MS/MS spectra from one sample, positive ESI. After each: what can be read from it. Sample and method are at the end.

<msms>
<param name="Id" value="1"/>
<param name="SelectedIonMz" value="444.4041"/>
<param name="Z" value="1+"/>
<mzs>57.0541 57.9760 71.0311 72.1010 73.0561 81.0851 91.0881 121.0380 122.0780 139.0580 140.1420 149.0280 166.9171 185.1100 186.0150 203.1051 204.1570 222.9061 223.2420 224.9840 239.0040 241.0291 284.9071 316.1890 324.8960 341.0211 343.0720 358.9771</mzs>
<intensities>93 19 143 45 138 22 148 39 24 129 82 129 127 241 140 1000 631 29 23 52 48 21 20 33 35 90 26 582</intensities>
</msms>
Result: Best ion formula, uncertain: C26H54NO4+. A better scan would help confirm this. Some main peaks are unassigned, so the spectrum may be mixed. Retention 2487 s.

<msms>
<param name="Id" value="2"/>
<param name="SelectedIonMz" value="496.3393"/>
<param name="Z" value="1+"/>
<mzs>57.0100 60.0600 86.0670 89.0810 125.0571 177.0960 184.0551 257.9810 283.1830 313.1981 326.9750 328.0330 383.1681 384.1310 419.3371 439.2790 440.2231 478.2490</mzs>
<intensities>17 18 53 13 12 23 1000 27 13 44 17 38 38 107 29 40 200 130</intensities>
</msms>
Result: Best ion formula, uncertain: C24H51NO7P+. A better scan would help confirm this. Some main peaks are unassigned, so the spectrum may be mixed. Retention 2487 s.

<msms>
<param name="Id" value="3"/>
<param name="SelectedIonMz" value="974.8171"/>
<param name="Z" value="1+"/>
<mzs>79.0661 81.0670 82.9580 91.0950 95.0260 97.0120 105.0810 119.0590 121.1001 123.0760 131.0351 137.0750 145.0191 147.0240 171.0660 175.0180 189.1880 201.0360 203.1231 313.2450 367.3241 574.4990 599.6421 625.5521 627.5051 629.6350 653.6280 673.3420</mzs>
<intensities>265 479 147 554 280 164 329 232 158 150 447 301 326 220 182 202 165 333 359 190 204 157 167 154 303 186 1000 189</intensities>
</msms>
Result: Best ion formula, uncertain: C63H108NO6+. Some main peaks are unassigned, so the spectrum may be mixed. Retention 2487 s.

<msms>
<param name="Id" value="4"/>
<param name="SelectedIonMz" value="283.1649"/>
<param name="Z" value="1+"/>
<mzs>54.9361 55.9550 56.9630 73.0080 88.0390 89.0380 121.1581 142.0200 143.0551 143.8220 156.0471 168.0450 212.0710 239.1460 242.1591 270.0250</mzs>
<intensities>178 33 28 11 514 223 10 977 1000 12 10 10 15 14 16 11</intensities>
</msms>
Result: Best ion formula, uncertain: C14H23N2O4+. A better scan would help confirm this. Some main peaks are unassigned, so the spectrum may be mixed. Retention 2486 s.

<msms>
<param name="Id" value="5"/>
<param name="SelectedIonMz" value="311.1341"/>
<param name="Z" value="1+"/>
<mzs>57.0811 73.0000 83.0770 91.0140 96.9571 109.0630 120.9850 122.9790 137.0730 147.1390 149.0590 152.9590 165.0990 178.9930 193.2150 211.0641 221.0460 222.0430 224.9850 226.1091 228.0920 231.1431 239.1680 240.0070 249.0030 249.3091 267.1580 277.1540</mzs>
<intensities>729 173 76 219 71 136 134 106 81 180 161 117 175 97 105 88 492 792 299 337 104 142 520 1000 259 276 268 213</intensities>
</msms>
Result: Reads as siloxane background ion. A better scan would help confirm this. Confidence 0.93. Retention 2487 s.

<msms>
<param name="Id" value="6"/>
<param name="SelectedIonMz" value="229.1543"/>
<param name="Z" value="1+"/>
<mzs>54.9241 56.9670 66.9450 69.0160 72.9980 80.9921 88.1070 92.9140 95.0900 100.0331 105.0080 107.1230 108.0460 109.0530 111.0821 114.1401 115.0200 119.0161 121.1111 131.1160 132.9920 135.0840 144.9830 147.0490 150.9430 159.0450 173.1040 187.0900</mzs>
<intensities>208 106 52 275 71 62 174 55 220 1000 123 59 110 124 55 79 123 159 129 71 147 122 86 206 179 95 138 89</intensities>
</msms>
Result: Best ion formula, uncertain: C11H21N2O3+. A better scan would help confirm this. Some main peaks are unassigned, so the spectrum may be mixed. Retention 2487 s.

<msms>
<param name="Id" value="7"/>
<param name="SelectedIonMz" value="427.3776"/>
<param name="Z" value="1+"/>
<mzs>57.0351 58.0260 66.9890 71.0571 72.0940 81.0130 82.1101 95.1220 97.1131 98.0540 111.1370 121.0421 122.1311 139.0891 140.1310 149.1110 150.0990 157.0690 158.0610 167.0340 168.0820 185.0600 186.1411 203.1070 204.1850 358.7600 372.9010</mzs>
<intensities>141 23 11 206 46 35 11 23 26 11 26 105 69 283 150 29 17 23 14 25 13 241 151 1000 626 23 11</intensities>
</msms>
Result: Best ion formula, uncertain: C26H51O4+. This ion alone may not settle the call. Some main peaks are unassigned, so the spectrum may be mixed. Retention 2487 s.

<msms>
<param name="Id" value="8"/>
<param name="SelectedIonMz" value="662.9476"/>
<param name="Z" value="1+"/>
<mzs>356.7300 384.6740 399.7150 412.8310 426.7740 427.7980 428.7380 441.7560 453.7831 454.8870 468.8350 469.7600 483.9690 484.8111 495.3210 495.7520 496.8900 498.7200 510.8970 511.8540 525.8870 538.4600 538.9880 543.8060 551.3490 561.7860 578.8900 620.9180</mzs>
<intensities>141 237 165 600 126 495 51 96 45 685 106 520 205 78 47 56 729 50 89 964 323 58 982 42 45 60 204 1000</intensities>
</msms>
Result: Reads as inorganic or metal-containing ion. Confidence 0.65. Retention 2487 s.

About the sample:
Source: Homo sapiens
Mass spectrometer: Orbitrap Eclipse
Material: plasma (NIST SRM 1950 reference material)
Method: MS/MS in quadrupole linear ion trap
Study: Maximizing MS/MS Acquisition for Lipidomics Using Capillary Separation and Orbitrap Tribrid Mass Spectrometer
